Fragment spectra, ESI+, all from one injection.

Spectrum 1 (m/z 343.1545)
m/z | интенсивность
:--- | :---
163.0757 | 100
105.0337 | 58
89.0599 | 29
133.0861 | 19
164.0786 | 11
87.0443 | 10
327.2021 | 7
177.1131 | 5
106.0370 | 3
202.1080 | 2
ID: Tentatively Di(propylene glycol) dibenzoate, CC(COCC(C)OC(=O)c1ccccc1)OC(=O)c1ccccc1 (C20H22O5, [M+H]+). Class: Benzene and substituted derivatives. Retention 1.9 min.
Peak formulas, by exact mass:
- 87.0443 C4H7O2+
- 105.0337 C7H5O+
- 163.0757 C10H11O2+ loss of C10H12O3
Ranked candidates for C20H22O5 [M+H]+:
- Di(propylene glycol) dibenzoate, CC(COCC(C)OC(=O)c1ccccc1)OC(=O)c1ccccc1, p=59%
- 2-(2-benzoyloxypropoxy)propyl benzoate, CC(COC(=O)c1ccccc1)OCC(C)OC(=O)c1ccccc1, p=11%
- 3-(3-benzoyloxypropoxy)propyl benzoate, O=C(OCCCOCCCOC(=O)c1ccccc1)c1ccccc1, p=10%
- 2-(1-benzoyloxypropan-2-yloxy)propyl benzoate, CC(COC(=O)c1ccccc1)OC(C)COC(=O)c1ccccc1, p=9%
- none of these, p=11%

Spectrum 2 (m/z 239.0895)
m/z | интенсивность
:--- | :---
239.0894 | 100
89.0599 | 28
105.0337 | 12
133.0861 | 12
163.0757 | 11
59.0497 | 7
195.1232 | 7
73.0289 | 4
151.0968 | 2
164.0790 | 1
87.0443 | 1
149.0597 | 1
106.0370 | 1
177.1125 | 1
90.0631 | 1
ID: Tentatively Lactone G (AA-DEG), O=C1CCCCC(=O)OCCOCCO1 (C10H16O5, [M+Na]+). Another ion of the same compound would help confirm this. Retention 2.1 min.
Peak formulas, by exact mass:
- 59.0497 C3H7O+ loss of C7H9NaO4
- 73.0289 C3H5O2+ loss of C7H11NaO3
- 87.0443 C4H7O2+ loss of C6H9NaO3
- 89.0599 C4H9O2+ loss of C6H7NaO3
- 105.0337 C7H5O+ loss of C3H11NaO4
- 133.0861 C6H13O3+ loss of C4H3NaO2
- 149.0597 C9H9O2+ loss of CH7NaO3
- 151.0968 C6H15O4+ loss of C4HNaO
- 163.0757 C10H11O2+ loss of H5NaO3
- 239.0894 C10H16NaO5+ (precursor)

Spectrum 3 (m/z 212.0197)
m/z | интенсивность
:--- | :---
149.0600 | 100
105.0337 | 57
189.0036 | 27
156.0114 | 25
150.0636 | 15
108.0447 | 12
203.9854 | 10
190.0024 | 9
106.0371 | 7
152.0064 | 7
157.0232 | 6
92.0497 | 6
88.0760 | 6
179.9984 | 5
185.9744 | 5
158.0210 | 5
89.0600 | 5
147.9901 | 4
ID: Not annotated. Retention 2.2 min.

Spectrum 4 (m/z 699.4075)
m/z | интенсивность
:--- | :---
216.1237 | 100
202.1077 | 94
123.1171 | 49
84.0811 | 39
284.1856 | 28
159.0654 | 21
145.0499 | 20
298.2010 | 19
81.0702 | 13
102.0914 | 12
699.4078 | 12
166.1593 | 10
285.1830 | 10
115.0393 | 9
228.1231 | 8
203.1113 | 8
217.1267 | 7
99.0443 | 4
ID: By mass alone: 166.1593 C11H20N+, 123.1171 C9H15+, 115.0393 C5H7O3+, 84.0811 C5H10N+, 81.0702 C6H9+. Commonly read as 84.0811 (lysine or pipecolate immonium), though other structures fit. Retention 2.0 min.

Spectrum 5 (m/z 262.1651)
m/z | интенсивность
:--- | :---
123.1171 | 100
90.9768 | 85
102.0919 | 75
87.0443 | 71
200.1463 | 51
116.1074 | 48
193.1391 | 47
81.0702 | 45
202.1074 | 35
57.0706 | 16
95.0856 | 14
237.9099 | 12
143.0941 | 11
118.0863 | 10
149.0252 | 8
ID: Tentative composition C12H24NO5+. This scan alone may not settle the call. Retention 2.1 min.
Peak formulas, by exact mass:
- 57.0706 C4H9+
- 81.0702 C6H9+ loss of C6H15NO5
- 87.0443 C4H7O2+ loss of C8H17NO3
- 95.0856 C7H11+ loss of C5H13NO5
- 102.0919 C5H12NO+ loss of C7H12O4
- 116.1074 C6H14NO+ loss of C6H10O4
- 118.0863 C5H12NO2+ loss of C7H12O3
- 123.1171 C9H15+ loss of C3H9NO5
- 202.1074 C9H16NO4+ loss of C3H8O

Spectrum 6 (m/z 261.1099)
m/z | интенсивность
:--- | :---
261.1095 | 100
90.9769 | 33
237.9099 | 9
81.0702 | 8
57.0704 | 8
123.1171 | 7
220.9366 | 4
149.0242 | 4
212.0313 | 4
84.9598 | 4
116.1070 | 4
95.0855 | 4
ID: Tentative composition C13H18NaO4+. Another ion of the same compound would help confirm this. Retention 2.0 min.

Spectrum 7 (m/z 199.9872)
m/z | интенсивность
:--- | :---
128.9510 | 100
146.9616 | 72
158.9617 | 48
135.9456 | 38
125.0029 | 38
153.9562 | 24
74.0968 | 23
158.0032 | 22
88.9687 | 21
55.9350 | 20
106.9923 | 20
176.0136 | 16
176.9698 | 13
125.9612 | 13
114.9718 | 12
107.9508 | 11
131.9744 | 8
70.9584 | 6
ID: Likely inorganic or metal-containing ion. Retention 2.1 min.

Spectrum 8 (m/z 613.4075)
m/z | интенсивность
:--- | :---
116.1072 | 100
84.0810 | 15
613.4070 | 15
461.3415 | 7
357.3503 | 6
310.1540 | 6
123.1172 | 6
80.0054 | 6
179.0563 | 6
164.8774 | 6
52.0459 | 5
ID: C32H57N2O9+; most likely C32H56N2O9 as [M+H]+. No structure assigned. This scan alone may not settle the call. Retention 2.1 min.
Peak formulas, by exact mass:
- 84.0810 C5H10N+
- 116.1072 C6H14NO+
- 123.1172 C9H15+
- 179.0563 C6H11O6+
- 613.4070 C32H57N2O9+ (precursor)

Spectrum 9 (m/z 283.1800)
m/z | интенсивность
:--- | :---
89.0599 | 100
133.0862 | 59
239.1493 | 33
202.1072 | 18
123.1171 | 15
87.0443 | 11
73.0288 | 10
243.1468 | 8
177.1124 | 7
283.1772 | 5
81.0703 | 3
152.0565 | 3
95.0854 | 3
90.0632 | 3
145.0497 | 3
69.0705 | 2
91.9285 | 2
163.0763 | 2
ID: By mass alone: 123.1171 C9H15+, 89.0599 C4H9O2+, 73.0288 C3H5O2+. Commonly read as 89.0599 (polyethylene glycol unit), though other structures fit. Retention 1.9 min.

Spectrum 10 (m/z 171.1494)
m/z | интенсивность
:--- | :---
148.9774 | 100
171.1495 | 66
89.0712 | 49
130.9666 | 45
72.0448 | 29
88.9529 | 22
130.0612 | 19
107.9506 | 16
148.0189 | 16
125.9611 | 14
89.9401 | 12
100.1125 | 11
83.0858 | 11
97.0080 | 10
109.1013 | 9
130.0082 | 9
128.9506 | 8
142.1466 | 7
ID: Tentative composition C9H19N2O+. Some main peaks are unassigned, so the spectrum may be mixed. Retention 2.0 min.

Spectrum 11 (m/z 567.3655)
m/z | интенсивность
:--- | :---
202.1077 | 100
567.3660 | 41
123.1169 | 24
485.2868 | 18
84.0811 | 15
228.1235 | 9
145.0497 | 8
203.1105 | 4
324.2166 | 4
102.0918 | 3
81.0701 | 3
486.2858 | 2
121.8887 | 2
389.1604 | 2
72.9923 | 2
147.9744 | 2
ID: C30H51N2O8+; most likely C30H50N2O8 as [M+H]+. No structure assigned. Retention 1.9 min.
Peak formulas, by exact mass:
- 84.0811 C5H10N+
- 123.1169 C9H15+
- 145.0497 C6H9O4+
- 202.1077 C9H16NO4+
- 228.1235 C11H18NO4+
- 485.2868 C24H41N2O8+ loss of C6H10
- 567.3660 C30H51N2O8+ (precursor)

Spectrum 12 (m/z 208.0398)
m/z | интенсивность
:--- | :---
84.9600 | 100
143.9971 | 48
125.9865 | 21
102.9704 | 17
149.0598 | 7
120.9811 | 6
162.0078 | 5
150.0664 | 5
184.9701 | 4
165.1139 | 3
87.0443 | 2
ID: Probably not a sample metabolite as such: calcium adduct ion, CaC7H10N3O2+. Retention 2.0 min.

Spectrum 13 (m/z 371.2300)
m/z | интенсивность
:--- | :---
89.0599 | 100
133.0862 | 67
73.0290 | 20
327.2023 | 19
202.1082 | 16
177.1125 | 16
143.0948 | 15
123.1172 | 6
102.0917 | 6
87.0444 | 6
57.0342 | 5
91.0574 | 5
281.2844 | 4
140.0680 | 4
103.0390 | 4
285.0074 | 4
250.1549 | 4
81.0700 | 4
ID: Tentatively Octaethylene glycol, OCCOCCOCCOCCOCCOCCOCCOCCO (C16H34O9, [M+H]+). Retention 2.1 min.
Peak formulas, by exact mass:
- 57.0342 C3H5O+
- 73.0290 C3H5O2+
- 81.0700 C6H9+
- 87.0444 C4H7O2+
- 89.0599 C4H9O2+
- 103.0390 C4H7O3+
- 123.1172 C9H15+
- 133.0862 C6H13O3+
- 177.1125 C8H17O4+ loss of C8H18O5
- 327.2023 C14H31O8+ loss of C2H4O
Ranked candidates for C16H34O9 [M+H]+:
- Octaethylene glycol, OCCOCCOCCOCCOCCOCCOCCOCCO, p=63%
- none of these, p=37%

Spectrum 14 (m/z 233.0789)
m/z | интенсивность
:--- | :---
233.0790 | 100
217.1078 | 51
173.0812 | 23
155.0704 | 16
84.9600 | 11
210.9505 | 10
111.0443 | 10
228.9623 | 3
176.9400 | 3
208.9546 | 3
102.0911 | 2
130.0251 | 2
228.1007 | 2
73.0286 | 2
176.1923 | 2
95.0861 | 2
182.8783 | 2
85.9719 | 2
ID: Likely inorganic or metal-containing ion. This scan alone may not settle the call. Retention 2.1 min.

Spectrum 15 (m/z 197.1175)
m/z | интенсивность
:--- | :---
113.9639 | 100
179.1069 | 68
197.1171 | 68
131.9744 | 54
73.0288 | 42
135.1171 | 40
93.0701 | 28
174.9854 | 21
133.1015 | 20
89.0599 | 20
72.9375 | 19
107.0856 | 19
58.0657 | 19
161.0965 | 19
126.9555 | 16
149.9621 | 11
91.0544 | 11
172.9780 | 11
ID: Ion formula C11H17O3+; adduct and structure open. Retention 2.1 min.
Peak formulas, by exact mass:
- 73.0288 C3H5O2+ loss of C8H12O
- 91.0544 C7H7+ loss of C4H10O3
- 93.0701 C7H9+ loss of C4H8O3
- 107.0856 C8H11+ loss of C3H6O3
- 133.1015 C10H13+ loss of CH2O2 + H2O
- 135.1171 C10H15+ loss of CH2O3
- 161.0965 C11H13O+ loss of 2 H2O
- 179.1069 C11H15O2+ loss of H2O
- 197.1171 C11H17O3+ (precursor)

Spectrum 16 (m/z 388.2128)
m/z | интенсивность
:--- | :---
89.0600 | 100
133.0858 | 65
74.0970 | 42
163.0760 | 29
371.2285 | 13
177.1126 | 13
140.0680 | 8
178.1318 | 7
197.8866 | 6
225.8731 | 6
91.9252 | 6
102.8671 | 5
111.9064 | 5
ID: Tentative composition C22H30NO5+. Retention 2.1 min.
Peak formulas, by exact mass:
- 74.0970 C4H12N+
- 163.0760 C10H11O2+

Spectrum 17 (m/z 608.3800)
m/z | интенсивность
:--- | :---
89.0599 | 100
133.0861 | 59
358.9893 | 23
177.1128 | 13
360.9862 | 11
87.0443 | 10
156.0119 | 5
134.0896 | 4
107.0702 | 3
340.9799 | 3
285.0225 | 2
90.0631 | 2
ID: By mass alone: 89.0599 C4H9O2+, 87.0443 C4H7O2+. Commonly read as 89.0599 (polyethylene glycol unit), though other structures fit. Retention 2.1 min.

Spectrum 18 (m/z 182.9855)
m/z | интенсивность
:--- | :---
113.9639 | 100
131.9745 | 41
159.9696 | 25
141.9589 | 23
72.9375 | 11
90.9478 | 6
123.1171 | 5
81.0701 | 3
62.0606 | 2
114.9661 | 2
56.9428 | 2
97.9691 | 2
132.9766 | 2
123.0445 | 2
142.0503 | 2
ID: Likely inorganic or metal-containing ion. Retention 2.0 min.

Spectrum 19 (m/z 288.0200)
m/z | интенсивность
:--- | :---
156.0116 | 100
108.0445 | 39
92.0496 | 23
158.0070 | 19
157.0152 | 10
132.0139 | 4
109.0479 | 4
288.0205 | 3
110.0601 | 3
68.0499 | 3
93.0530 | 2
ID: Tentatively Cc1onc(NS(=O)(=O)c2ccc(N)cc2)c1Cl (C10H10ClN3O3S, [M+H]+). Retention 2.1 min.
Peak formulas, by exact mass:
- 92.0496 C6H6N+ loss of C4H5ClN2O3S
- 108.0445 C6H6NO+ loss of C4H5ClN2O2S
- 156.0116 C6H6NO2S+ loss of C4H5ClN2O
- 288.0205 C10H11ClN3O3S+ (precursor)
Ranked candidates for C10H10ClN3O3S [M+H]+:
- Cc1onc(NS(=O)(=O)c2ccc(N)cc2)c1Cl, p=67%
- none of these, p=33%

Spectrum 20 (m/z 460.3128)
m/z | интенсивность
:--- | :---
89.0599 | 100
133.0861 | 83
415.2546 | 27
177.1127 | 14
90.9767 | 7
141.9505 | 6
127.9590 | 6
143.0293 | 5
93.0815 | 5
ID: Tentatively PEG-10EO, CCOCCOCCOCCOCCOCCOCCOCCOCCOCCO (C20H42O10, [M+NH4]+). Class: Organooxygen compounds. Retention 1.9 min.
Peak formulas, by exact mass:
- 89.0599 C4H9O2+
- 133.0861 C6H13O3+
- 177.1127 C8H17O4+
- 415.2546 C18H39O10+ loss of C2H7N
Ranked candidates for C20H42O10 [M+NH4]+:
- PEG-10EO, CCOCCOCCOCCOCCOCCOCCOCCOCCOCCO, p=53%
- none of these, p=47%

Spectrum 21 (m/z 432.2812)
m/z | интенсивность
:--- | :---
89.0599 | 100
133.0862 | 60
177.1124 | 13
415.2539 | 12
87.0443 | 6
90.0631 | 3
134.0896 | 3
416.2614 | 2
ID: Likely Nonaethylene glycol, OCCOCCOCCOCCOCCOCCOCCOCCOCCO (C18H38O10, [M+NH4]+). Class: Organooxygen compounds. Retention 1.9 min.
Peak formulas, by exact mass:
- 87.0443 C4H7O2+
- 89.0599 C4H9O2+
- 133.0862 C6H13O3+
- 177.1124 C8H17O4+
- 415.2539 C18H39O10+ loss of NH3
Ranked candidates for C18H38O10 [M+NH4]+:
- Nonaethylene glycol, OCCOCCOCCOCCOCCOCCOCCOCCOCCO, p=88%
- none of these, p=12%

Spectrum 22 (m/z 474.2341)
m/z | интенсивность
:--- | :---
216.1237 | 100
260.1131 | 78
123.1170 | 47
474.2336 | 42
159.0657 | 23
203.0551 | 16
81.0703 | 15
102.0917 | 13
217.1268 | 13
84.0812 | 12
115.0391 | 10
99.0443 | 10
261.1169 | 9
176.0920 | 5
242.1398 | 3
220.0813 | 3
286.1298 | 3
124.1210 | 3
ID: Tentative composition C22H36NO10+. Retention 2.0 min.
Peak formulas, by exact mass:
- 81.0703 C6H9+
- 84.0812 C5H10N+
- 99.0443 C5H7O2+
- 102.0917 C5H12NO+
- 115.0391 C5H7O3+
- 123.1170 C9H15+
- 159.0657 C7H11O4+
- 176.0920 C7H14NO4+
- 203.0551 C8H11O6+
- 216.1237 C10H18NO4+
- 260.1131 C11H18NO6+
- 474.2336 C22H36NO10+ (precursor)

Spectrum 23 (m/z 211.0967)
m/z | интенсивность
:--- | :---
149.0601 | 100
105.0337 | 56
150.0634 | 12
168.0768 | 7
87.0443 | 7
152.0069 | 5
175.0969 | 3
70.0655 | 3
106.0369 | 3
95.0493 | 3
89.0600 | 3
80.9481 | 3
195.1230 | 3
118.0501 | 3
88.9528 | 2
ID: [M+H]+ of C11H14O4; a weak lead is 2-(2-Hydroxyethoxy)ethyl benzoate, O=C(OCCOCCO)c1ccccc1 or something close to it. Class: Benzene and substituted derivatives. Retention 1.9 min.
Peak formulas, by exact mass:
- 87.0443 C4H7O2+ loss of C7H8O2
- 105.0337 C7H5O+ loss of C4H10O3
- 149.0601 C9H9O2+ loss of C2H6O2
Ranked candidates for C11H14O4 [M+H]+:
- 2-(2-Hydroxyethoxy)ethyl benzoate, O=C(OCCOCCO)c1ccccc1, p=43%
- none of these, p=57%

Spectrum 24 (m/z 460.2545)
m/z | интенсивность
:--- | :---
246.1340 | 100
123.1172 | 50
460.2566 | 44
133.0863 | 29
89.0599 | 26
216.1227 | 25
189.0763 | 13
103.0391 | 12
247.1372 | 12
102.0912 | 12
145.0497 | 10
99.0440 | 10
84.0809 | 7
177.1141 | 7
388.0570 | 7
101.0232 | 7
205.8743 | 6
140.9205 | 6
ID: C22H38NO9+; most likely C22H37NO9 as [M+H]+. No structure assigned. This scan alone may not settle the call. Retention 2.0 min.
Peak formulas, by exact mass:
- 84.0809 C5H10N+
- 89.0599 C4H9O2+
- 99.0440 C5H7O2+
- 101.0232 C4H5O3+
- 102.0912 C5H12NO+
- 103.0391 C4H7O3+
- 123.1172 C9H15+
- 133.0863 C6H13O3+
- 145.0497 C6H9O4+
- 189.0763 C8H13O5+
- 216.1227 C10H18NO4+
- 246.1340 C11H20NO5+
- 460.2566 C22H38NO9+ (precursor)
Ranked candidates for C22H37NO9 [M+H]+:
- COC(=O)CCC(=O)OC1CC(C)(C)N(CCOC(=O)CCC(=O)OCCO)C(C)(C)C1 (in silico), p=15%
- none of these, p=85%

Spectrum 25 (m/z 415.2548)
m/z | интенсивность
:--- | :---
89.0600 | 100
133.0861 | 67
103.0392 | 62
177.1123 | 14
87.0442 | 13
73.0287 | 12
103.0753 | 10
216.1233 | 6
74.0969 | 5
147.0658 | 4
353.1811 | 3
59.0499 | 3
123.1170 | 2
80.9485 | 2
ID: Likely Nonaethylene glycol, OCCOCCOCCOCCOCCOCCOCCOCCOCCO (C18H38O10, [M+H]+). Class: Organooxygen compounds. Retention 1.9 min.
Peak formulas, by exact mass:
- 73.0287 C3H5O2+
- 87.0442 C4H7O2+
- 89.0600 C4H9O2+
- 103.0392 C4H7O3+
- 103.0753 C5H11O2+
- 133.0861 C6H13O3+
- 147.0658 C6H11O4+
- 177.1123 C8H17O4+
Ranked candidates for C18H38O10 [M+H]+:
- Nonaethylene glycol, OCCOCCOCCOCCOCCOCCOCCOCCOCCO, p=80%
- none of these, p=20%

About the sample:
Instrument: Q Exactive
Run type: blank
Method: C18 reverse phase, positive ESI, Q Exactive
